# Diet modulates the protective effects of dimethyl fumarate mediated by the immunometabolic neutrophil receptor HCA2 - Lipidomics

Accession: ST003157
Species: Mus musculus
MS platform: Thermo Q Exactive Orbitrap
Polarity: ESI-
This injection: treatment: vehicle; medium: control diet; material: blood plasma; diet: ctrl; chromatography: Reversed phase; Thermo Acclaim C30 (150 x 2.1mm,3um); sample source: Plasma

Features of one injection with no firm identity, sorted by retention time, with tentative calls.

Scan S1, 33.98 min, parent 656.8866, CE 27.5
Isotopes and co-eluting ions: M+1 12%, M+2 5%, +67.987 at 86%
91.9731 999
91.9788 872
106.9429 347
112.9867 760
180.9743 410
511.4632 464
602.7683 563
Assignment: Reads as inorganic or metal-containing ion. This scan alone may not settle the call. Estimated probability 0.78.

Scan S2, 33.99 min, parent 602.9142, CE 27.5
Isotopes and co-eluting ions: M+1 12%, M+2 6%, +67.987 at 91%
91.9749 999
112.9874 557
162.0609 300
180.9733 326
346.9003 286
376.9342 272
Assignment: Reads as inorganic or metal-containing ion. Estimated probability 0.65.

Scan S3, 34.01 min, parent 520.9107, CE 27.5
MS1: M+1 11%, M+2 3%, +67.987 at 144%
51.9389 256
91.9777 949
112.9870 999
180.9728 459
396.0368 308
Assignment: Reads as inorganic or metal-containing ion. Estimated probability 0.65.

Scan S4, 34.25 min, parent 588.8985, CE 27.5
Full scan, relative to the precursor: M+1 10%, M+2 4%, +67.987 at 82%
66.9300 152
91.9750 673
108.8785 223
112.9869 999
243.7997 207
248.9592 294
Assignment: Reads as inorganic or metal-containing ion. This scan alone may not settle the call. Estimated probability 0.78.

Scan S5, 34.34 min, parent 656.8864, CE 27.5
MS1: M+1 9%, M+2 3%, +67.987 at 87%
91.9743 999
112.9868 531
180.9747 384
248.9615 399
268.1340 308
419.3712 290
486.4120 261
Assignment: Reads as inorganic or metal-containing ion. Estimated probability 0.80.

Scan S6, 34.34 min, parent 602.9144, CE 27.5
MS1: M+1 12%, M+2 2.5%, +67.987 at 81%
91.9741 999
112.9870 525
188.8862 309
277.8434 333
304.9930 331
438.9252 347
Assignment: Reads as inorganic or metal-containing ion. Estimated probability 0.65.

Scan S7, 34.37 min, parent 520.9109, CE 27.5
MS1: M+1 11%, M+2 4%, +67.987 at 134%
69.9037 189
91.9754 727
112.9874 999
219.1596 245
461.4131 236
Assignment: Reads as inorganic or metal-containing ion. Estimated probability 0.65.

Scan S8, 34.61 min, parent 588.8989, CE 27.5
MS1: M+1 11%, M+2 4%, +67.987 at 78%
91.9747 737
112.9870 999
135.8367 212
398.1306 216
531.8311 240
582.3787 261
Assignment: Reads as inorganic or metal-containing ion. Estimated probability 0.65.

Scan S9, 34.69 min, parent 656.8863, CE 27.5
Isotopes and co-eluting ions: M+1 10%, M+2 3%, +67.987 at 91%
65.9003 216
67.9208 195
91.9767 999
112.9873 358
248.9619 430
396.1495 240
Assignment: Reads as inorganic or metal-containing ion. Estimated probability 0.80.

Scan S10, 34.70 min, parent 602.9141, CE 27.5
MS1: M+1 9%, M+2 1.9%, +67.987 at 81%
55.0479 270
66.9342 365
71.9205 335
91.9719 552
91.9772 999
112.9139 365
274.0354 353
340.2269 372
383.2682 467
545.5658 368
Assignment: Reads as inorganic or metal-containing ion. Estimated probability 0.65.

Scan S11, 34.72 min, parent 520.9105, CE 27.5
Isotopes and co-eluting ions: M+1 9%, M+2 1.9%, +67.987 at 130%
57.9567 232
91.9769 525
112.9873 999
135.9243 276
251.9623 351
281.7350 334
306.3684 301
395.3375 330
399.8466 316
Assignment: Reads as inorganic or metal-containing ion. Estimated probability 0.65.

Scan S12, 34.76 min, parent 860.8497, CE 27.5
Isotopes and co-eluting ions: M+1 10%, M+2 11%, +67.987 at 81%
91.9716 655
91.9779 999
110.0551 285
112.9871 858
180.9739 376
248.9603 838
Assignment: Likely salt cluster ion: C13H13O26Na12-. Estimated probability 0.59.

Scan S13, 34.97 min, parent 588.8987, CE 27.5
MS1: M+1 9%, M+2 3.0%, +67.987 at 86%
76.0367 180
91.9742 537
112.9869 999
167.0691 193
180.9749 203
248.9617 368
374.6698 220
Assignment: Reads as inorganic or metal-containing ion. Estimated probability 0.80.

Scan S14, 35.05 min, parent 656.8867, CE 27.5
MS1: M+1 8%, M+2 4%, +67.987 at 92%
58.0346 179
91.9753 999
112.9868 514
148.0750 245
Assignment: Reads as inorganic or metal-containing ion. Estimated probability 0.65.

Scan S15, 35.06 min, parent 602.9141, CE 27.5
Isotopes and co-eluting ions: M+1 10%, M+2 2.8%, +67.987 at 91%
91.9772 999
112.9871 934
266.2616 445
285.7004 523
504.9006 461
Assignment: Reads as inorganic or metal-containing ion. Estimated probability 0.65.
